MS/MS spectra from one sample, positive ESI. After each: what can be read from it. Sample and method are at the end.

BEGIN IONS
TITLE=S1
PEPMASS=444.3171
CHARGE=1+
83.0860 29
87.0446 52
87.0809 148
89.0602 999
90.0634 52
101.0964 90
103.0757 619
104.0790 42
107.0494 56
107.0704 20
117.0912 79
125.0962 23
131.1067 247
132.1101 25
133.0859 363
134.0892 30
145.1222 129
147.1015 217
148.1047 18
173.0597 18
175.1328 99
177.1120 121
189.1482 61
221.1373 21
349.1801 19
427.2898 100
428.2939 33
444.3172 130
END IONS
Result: C20H46NO9+; most likely C20H42O9 as [M+NH4]+. No structure assigned. Class: Organooxygen compounds. tR 3.3 min.
Assigned peaks: 87.0446: C4H7O2+; 87.0809: C5H11O+; 89.0602: C4H9O2+; 101.0964: C6H13O+; 103.0757: C5H11O2+; 107.0494: C7H7O+; 117.0912: C6H13O2+; 131.1067: C7H15O2+; 145.1222: C8H17O2+; 147.1015: C7H15O3+; 175.1328: C9H19O3+; 189.1482: C10H21O3+; 427.2898: C20H43O9+ (NH3 lost); 444.3172: C20H46NO9+ (precursor)

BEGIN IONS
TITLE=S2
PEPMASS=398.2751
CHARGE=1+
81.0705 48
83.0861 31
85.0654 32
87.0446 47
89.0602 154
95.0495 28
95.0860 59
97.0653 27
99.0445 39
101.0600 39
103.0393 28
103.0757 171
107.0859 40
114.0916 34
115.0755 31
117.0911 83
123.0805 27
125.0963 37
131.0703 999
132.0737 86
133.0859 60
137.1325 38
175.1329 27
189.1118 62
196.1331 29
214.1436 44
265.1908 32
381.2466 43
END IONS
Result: Ion formula probably C18H40NO8+. tR 3.4 min.
Assigned peaks: 81.0705: C6H9+; 87.0446: C4H7O2+; 89.0602: C4H9O2+; 95.0860: C7H11+; 103.0757: C5H11O2+; 117.0911: C6H13O2+; 131.0703: C6H11O3+; 189.1118: C9H17O4+; 214.1436: C11H20NO3+ (C7H20O5 lost)

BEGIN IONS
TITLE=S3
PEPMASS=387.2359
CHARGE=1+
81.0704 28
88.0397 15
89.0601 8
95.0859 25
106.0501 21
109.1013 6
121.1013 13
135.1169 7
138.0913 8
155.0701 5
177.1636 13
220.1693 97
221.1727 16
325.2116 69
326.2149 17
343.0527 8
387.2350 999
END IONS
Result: Ion formula probably C18H36NaO7+. This ion alone may not settle the call. tR 3.3 min.

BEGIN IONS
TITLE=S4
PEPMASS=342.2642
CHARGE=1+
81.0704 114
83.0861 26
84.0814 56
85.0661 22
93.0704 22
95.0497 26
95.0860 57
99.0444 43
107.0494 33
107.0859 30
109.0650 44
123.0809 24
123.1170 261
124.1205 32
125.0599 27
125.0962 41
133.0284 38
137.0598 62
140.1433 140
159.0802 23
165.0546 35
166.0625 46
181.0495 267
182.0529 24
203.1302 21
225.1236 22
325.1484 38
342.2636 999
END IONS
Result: Ion formula probably C19H36NO4+. tR 3.3 min.
Assigned peaks: 81.0704: C6H9+; 83.0861: C6H11+; 84.0814: C5H10N+; 93.0704: C7H9+; 95.0497: C6H7O+; 95.0860: C7H11+; 99.0444: C5H7O2+; 107.0494: C7H7O+; 107.0859: C8H11+; 109.0650: C7H9O+; 123.0809: C8H11O+; 123.1170: C9H15+; 125.0599: C7H9O2+; 125.0962: C8H13O+; 133.0284: C8H5O2+; 137.0598: C8H9O2+; 140.1433: C9H18N+; 159.0802: C11H11O+ (C8H25NO3 lost); 165.0546: C9H9O3+ (C10H27NO lost); 166.0625: C9H10O3+•; 342.2636: C19H36NO4+ (precursor)

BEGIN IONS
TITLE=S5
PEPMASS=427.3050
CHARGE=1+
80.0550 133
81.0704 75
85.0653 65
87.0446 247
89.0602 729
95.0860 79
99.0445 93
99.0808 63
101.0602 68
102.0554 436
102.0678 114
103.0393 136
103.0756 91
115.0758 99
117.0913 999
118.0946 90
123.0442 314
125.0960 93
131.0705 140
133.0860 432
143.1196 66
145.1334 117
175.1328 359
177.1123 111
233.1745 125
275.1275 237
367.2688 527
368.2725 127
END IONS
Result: Small ions: 145.1334 C7H17N2O+, 131.0705 C6H11O3+, 125.0960 C8H13O+, 123.0442 C7H7O2+, 117.0913 C6H13O2+, 115.0758 C6H11O2+, 103.0756 C5H11O2+, 103.0393 C4H7O3+, 102.0554 C4H8NO2+, 101.0602 C5H9O2+, 99.0808 C6H11O+, 99.0445 C5H7O2+, 95.0860 C7H11+, 89.0602 C4H9O2+, 87.0446 C4H7O2+, 85.0653 C5H9O+, 81.0704 C6H9+. No formula scored well. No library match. tR 3.4 min.

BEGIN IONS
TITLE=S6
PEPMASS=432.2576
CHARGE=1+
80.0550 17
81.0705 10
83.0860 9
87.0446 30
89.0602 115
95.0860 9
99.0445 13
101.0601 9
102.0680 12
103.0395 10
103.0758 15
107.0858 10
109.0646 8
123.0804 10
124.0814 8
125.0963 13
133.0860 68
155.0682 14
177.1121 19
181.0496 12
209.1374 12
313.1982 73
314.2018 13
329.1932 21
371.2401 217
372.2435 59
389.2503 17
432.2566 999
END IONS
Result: Small ions: 125.0963 C8H13O+, 103.0758 C5H11O2+, 99.0445 C5H7O2+, 89.0602 C4H9O2+, 87.0446 C4H7O2+. No formula scored well. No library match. tR 3.4 min.

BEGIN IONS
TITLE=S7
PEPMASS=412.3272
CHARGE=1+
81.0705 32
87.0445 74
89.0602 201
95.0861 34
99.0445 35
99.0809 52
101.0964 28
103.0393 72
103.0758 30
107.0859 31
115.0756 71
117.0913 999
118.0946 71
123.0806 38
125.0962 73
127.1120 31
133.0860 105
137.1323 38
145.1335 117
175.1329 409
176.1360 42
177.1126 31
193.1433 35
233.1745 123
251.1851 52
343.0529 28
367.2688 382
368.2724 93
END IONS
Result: Ion formula probably C20H46NO7+. tR 3.2 min.
Structure candidates for C20H42O7 [M+NH4]+, most likely first: CCOCC(C)OCC(C)OCC(C)OCC(C)OCC(C)OCC(C)O (21%); CCOC(C)COC(C)COC(C)COC(C)COC(C)COC(C)CO (9%); something else (70%)
Assigned peaks: 87.0445: C4H7O2+; 89.0602: C4H9O2+; 99.0809: C6H11O+; 103.0393: C4H7O3+; 115.0756: C6H11O2+; 117.0913: C6H13O2+; 125.0962: C8H13O+; 175.1329: C9H19O3+; 251.1851: C12H27O5+ (C8H19NO2 lost); 367.2688: C18H39O7+ (C2H7N lost)

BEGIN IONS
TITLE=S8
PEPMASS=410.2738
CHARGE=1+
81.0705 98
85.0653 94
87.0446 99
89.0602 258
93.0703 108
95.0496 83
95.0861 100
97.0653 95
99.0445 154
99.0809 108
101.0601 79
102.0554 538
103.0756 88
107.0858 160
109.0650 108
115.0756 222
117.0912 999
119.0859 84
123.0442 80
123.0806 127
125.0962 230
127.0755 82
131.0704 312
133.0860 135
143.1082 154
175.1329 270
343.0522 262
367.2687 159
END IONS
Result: Ion formula probably C19H40NO8+. This spectrum alone may not be enough to confirm it. tR 3.4 min.
Assigned peaks: 81.0705: C6H9+; 85.0653: C5H9O+; 87.0446: C4H7O2+; 89.0602: C4H9O2+; 93.0703: C7H9+; 95.0496: C6H7O+; 95.0861: C7H11+; 97.0653: C6H9O+; 99.0445: C5H7O2+; 99.0809: C6H11O+; 101.0601: C5H9O2+; 103.0756: C5H11O2+; 107.0858: C8H11+; 109.0650: C7H9O+; 115.0756: C6H11O2+; 117.0912: C6H13O2+; 119.0859: C9H11+; 123.0442: C7H7O2+; 123.0806: C8H11O+; 125.0962: C8H13O+; 127.0755: C7H11O2+; 131.0704: C6H11O3+; 175.1329: C9H19O3+; 367.2687: C18H39O7+ (HNCO lost)

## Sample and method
Organism: Homo sapiens
MS platform: Q Exactive
Study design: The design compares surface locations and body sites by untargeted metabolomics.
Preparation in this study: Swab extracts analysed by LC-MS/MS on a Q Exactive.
Material: skin swab
Area: left
Project: MS Human habitat Group 3
Tags: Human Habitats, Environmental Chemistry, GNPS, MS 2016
